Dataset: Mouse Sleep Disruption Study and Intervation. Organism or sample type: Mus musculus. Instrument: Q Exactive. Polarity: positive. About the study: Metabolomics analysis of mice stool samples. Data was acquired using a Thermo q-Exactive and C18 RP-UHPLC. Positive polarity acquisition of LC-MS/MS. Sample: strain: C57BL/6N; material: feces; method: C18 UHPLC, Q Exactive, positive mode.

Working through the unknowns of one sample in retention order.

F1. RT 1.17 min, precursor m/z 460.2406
strong (>30%): 72.081 [C4H10N+] 231.171 [C11H23N2O3+] 86.097 [C5H12N+]
medium (5-30%): 116.071 [C5H10NO2+] 229.155 [C11H21N2O3+] 132.102 [C6H14NO2+] 84.081 [C5H10N+] 70.065 [C4H8N+] 84.045 [C4H6NO+] 129.103 101.071 [C4H9N2O+] 243.134 [C11H19N2O4+] 200.103 [C8H14N3O3+] 242.149 [C11H20N3O3+] 89.071 [C3H9N2O+]
weak (<5%): 185.165 [C10H21N2O+] 201.087 [C8H13N2O4+] 143.118 [C7H15N2O+]
Assignment: The ion is C19H34N5O8+. This scan alone may not settle the call. (p = 0.92)

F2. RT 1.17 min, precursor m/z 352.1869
strong (>30%): 72.081 [C4H10N+] 120.081 86.097 [C5H12N+] 136.076 [C8H10NO+] 143.118 [C7H15N2O+] 84.081 [C5H10N+] 240.096 70.066 [C4H8N+]
medium (5-30%): 171.113 [C8H15N2O2+ (C9H11NO3 lost)] 182.082 [C9H12NO3+ (C8H14N2O2 lost)] 130.086 249.159 [C14H21N2O2+ (C3H5NO3 lost)] 235.108 [C12H15N2O3+ (C5H11NO2 lost)] 84.045 [C4H6NO+] 263.102 [C13H15N2O4+ (C4H11NO lost)] 116.071 [C5H10NO2+] 217.098 [C12H13N2O2+ (C5H13NO3 lost)] 129.102
Assignment: Ion C17H26N3O5+, likely [M+H]+ of C17H25N3O5; structure open. This scan alone may not settle the call. (p = 0.93)

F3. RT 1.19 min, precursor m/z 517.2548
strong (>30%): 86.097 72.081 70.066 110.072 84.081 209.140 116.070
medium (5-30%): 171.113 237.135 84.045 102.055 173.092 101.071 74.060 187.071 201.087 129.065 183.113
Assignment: Small ions: 173.092 C7H13N2O3+, 129.065 C5H9N2O2+, 116.070 C5H10NO2+, 102.055 C4H8NO2+, 101.071 C4H9N2O+, 86.097 C5H12N+, 84.081 C5H10N+, 84.045 C4H6NO+, 74.060 C3H8NO+, 72.081 C4H10N+, 70.066 C4H8N+. Formula candidates: C27H37N2O8+ 0.13.

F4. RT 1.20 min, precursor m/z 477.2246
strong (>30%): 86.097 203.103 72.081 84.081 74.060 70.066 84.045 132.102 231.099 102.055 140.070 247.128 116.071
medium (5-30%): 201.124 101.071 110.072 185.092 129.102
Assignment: Small ions: 116.071 C5H10NO2+, 102.055 C4H8NO2+, 101.071 C4H9N2O+, 86.097 C5H12N+, 84.081 C5H10N+, 84.045 C4H6NO+, 74.060 C3H8NO+, 72.081 C4H10N+, 70.066 C4H8N+.

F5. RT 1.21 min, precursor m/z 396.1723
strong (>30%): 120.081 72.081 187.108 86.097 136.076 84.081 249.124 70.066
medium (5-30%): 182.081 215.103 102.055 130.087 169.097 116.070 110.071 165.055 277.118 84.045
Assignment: Small ions: 116.070 C5H10NO2+, 102.055 C4H8NO2+, 86.097 C5H12N+, 84.081 C5H10N+, 84.045 C4H6NO+, 72.081 C4H10N+, 70.066 C4H8N+.

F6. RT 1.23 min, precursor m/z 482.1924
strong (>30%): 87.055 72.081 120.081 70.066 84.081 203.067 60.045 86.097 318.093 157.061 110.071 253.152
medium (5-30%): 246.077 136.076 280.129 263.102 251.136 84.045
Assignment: Small ions: 87.055 C3H7N2O+, 86.097 C5H12N+, 84.081 C5H10N+, 84.045 C4H6NO+, 72.081 C4H10N+, 70.066 C4H8N+, 60.045 C2H6NO+.

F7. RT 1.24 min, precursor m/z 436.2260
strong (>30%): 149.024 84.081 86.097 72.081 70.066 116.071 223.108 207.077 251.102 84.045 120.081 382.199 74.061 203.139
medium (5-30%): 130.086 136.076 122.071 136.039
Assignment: Small ions: 116.071 C5H10NO2+, 86.097 C5H12N+, 84.081 C5H10N+, 84.045 C4H6NO+, 74.061 C3H8NO+, 72.081 C4H10N+, 70.066 C4H8N+. Formula candidates: C22H34N3O4S+ 0.15.

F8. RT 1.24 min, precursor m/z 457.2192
strong (>30%): 70.066 [C4H8N+] 86.097 [C5H12N+] 84.081 [C5H10N+] 116.071 [C5H10NO2+] 72.081 [C4H10N+] 373.177 [C20H25N2O5+ (CH8O4 lost)] 110.071
medium (5-30%): 164.107 [C10H14NO+] 129.102 230.140 [C11H20NO4+] 244.130 84.045 [C4H6NO+] 130.086 421.199 [C21H29N2O7+ (2 H2O lost)] 136.076 [C8H10NO+] 187.107 [C8H15N2O3+] 183.113 [C9H15N2O2+] 74.060 [C3H8NO+]
Assignment: Ion C21H33N2O9+, likely [M+H]+ of C21H32N2O9; structure open. This scan alone may not settle the call. (p = 0.79)

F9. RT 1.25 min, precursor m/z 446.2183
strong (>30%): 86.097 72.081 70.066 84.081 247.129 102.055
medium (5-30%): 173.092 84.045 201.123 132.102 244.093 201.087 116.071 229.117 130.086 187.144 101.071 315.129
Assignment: Small ions: 116.071 C5H10NO2+, 102.055 C4H8NO2+, 101.071 C4H9N2O+, 86.097 C5H12N+, 84.081 C5H10N+, 84.045 C4H6NO+, 72.081 C4H10N+, 70.066 C4H8N+.

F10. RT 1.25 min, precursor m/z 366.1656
strong (>30%): 142.050 [C6H8NO3+] 86.097 [C5H12N+] 136.076 [C8H10NO+] 84.081 [C5H10N+] 70.066 [C4H8N+] 114.055 [C5H8NO2+]
medium (5-30%): 249.160 [C14H21N2O2+ (C3H3NO4 lost)] 72.081 [C4H10N+] 84.045 [C4H6NO+] 366.167 [precursor] 116.071 [C5H10NO2+] 120.081 254.111 130.086 170.046 [C7H8NO4+ (C10H16N2O2 lost)] 268.127 110.071 [C5H8N3+] 320.160 [C16H22N3O4+ (CH2O2 lost)]
Assignment: Tentative composition C17H24N3O6+. (p = 0.57)

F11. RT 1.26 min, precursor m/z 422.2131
strong (>30%): 86.097 [C5H12N+] 193.061 [C9H9N2O3+] 84.081 [C5H10N+] 72.081 [C4H10N+] 70.066 [C4H8N+] 136.040 [C7H6NO2+] 84.045 [C4H6NO+] 368.182 [C17H26N3O6+ (3 H2O lost)] 116.071 [C5H10NO2+] 74.060 [C3H8NO+] 324.157 [C15H22N3O5+ (C2H10O4 lost)] 129.103 136.076 [C8H10NO+]
medium (5-30%): 237.087 132.102 [C6H14NO2+] 120.081 209.091 [C10H13N2O3+] 189.123 [C8H17N2O3+]
Assignment: Tentative composition C17H32N3O9+. Another ion of the same compound would help confirm this. (p = 0.62)

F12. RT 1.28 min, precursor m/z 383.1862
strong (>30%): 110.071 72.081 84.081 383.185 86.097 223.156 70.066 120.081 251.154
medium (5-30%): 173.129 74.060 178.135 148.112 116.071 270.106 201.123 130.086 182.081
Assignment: Small ions: 148.112 C10H14N+, 116.071 C5H10NO2+, 86.097 C5H12N+, 84.081 C5H10N+, 74.060 C3H8NO+, 72.081 C4H10N+, 70.066 C4H8N+.

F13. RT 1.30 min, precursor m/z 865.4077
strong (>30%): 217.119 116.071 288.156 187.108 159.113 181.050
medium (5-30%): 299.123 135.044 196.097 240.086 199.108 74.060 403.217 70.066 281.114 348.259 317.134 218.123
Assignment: Small ions: 116.071 C5H10NO2+, 74.060 C3H8NO+, 70.066 C4H8N+.

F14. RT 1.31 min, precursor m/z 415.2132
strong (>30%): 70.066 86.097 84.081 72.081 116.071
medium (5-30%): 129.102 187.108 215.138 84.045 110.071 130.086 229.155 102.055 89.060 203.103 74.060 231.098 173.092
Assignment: Small ions: 116.071 C5H10NO2+, 102.055 C4H8NO2+, 89.060 C4H9O2+, 86.097 C5H12N+, 84.081 C5H10N+, 84.045 C4H6NO+, 74.060 C3H8NO+, 72.081 C4H10N+, 70.066 C4H8N+.

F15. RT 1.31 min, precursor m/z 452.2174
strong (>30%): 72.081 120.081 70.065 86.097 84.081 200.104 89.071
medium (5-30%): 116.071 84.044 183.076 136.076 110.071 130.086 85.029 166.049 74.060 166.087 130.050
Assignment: Small ions: 130.050 C5H8NO3+, 116.071 C5H10NO2+, 89.071 C3H9N2O+, 86.097 C5H12N+, 85.029 C4H5O2+, 84.081 C5H10N+, 84.044 C4H6NO+, 74.060 C3H8NO+, 72.081 C4H10N+, 70.065 C4H8N+. Formula candidates: C25H30N3O5+ 0.24.

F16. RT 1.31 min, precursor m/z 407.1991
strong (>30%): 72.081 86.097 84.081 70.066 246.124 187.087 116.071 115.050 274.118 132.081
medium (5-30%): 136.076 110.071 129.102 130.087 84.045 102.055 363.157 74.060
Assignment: Small ions: 132.081 C9H10N+, 116.071 C5H10NO2+, 102.055 C4H8NO2+, 86.097 C5H12N+, 84.081 C5H10N+, 84.045 C4H6NO+, 74.060 C3H8NO+, 72.081 C4H10N+, 70.066 C4H8N+. Formula candidates: C21H31N2O4S+ 0.24.

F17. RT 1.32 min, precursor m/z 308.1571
strong (>30%): 86.097 [C5H12N+] 84.081 [C5H10N+] 70.066 [C4H8N+] 116.071 [C5H10NO2+ (C8H13N2NaO2 lost)] 308.158 [precursor] 72.081 [C4H10N+]
medium (5-30%): 120.081 130.087 110.072 [C5H8N3+ (C8H15NaO4 lost)] 129.102 84.045 [C4H6NO+] 291.134 245.130 195.074 [C7H12N2NaO3+ (C6H11NO lost)] 104.053 102.055 [C4H8NO2+] 188.071 [C11H10NO2+ (C2H13N2NaO2 lost)] 60.045 [C2H6NO+]
Assignment: Tentative composition C13H23N3NaO4+. Another ion of the same compound would help confirm this. (p = 0.67)

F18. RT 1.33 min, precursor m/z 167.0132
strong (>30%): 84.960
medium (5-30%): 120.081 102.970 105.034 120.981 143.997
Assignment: Reads as calcium adduct ion (CaC5H7N2O2+). (p = 0.86)

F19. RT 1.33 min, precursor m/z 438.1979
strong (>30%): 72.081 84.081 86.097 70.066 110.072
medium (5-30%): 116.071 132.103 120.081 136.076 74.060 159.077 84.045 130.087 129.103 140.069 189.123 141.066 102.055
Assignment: Small ions: 136.076 C8H10NO+, 132.103 C6H14NO2+, 116.071 C5H10NO2+, 102.055 C4H8NO2+, 86.097 C5H12N+, 84.081 C5H10N+, 84.045 C4H6NO+, 74.060 C3H8NO+, 72.081 C4H10N+, 70.066 C4H8N+.

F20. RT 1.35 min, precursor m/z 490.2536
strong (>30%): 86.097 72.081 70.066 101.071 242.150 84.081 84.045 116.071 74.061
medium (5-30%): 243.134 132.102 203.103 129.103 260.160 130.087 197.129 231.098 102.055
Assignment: Small ions: 116.071 C5H10NO2+, 102.055 C4H8NO2+, 101.071 C4H9N2O+, 86.097 C5H12N+, 84.081 C5H10N+, 84.045 C4H6NO+, 74.061 C3H8NO+, 72.081 C4H10N+, 70.066 C4H8N+.

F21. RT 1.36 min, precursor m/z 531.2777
strong (>30%): 70.066 [C4H8N+] 86.097 [C5H12N+] 72.081 [C4H10N+] 84.081 [C5H10N+] 217.119
medium (5-30%): 84.045 [C4H6NO+] 116.071 [C5H10NO2+] 110.071 [C5H8N3+] 157.134 [C8H17N2O+] 187.108 [C8H15N2O3+] 102.055 [C4H8NO2+] 129.103 130.050 [C5H8NO3+] 130.087 143.118 [C7H15N2O+] 185.129 [C9H17N2O2+] 101.071 [C4H9N2O+] 159.077 [C6H11N2O3+]
Assignment: Ion C22H39N6O9+, likely [M+H]+ of C22H38N6O9; structure open. Likely class: Polypeptides. This scan alone may not settle the call. (p = 0.90)

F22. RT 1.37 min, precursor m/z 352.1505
strong (>30%): 166.087 [C9H12NO2+ (C7H10N2O4 lost)] 120.081 159.077 [C6H11N2O3+ (C10H11NO3 lost)] 141.066 [C6H9N2O2+] 187.072 [C7H11N2O4+ (C9H11NO2 lost)] 86.097 [C5H12N+] 84.081 [C5H10N+] 84.045 [C4H6NO+] 102.055 [C4H8NO2+]
medium (5-30%): 70.066 [C4H8N+] 72.081 [C4H10N+] 124.039 [C6H6NO2+] 129.102 127.087 [C6H11N2O+] 130.087 130.050 [C5H8NO3+] 308.158 116.071 [C5H10NO2+]
Assignment: [M+H]+ of C16H21N3O6; a weak lead is Gly-Glu-Phe, NCC(=O)NC(CCC(=O)O)C(=O)NC(Cc1ccccc1)C(=O)O or something close to it. (p = 0.65).
Ranked candidates for C16H21N3O6 [M+H]+: Gly-Glu-Phe, NCC(=O)NC(CCC(=O)O)C(=O)NC(Cc1ccccc1)C(=O)O 65% | Glu-Gly-Phe, NC(CCC(=O)O)C(=O)NCC(=O)NC(Cc1ccccc1)C(=O)O 4% | none of these 31%

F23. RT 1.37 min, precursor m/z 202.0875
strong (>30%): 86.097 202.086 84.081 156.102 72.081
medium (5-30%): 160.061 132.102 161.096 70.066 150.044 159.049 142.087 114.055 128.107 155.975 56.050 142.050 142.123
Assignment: Small ions: 70.066 C4H8N+, 56.050 C3H6N+.

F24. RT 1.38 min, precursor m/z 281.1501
strong (>30%): 281.150 [precursor]
medium (5-30%): 147.092 [C9H11N2+ (C5H10O4 lost)] 86.097 [C5H12N+ (C9H9NO4 lost)] 84.081 [C5H10N+ (C9H11NO4 lost)] 70.066 [C4H8N+]
weak (<5%): 72.081 [C4H10N+] 96.045 [C5H6NO+ (C9H15NO3 lost)] 120.081 195.113 [C10H15N2O2+ (C4H6O2 lost)] 129.102 116.071 [C5H10NO2+ (C9H11NO2 lost)] 87.044 [C4H7O2+ (C10H14N2O2 lost)] 130.087 84.045 [C4H6NO+ (C10H15NO3 lost)] 136.076 [C8H10NO+ (C6H11NO3 lost)] 147.112 [C6H15N2O2+ (C8H6O2 lost)] 148.095 88.039 [C3H6NO2+ (C11H15NO2 lost)]
Assignment: Tentative composition C14H21N2O4+. (p = 0.82)

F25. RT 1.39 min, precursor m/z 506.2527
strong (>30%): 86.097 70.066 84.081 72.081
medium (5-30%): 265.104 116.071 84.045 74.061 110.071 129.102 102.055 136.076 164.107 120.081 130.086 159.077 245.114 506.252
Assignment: Small ions: 116.071 C5H10NO2+, 102.055 C4H8NO2+, 86.097 C5H12N+, 84.081 C5H10N+, 84.045 C4H6NO+, 74.061 C3H8NO+, 72.081 C4H10N+, 70.066 C4H8N+.
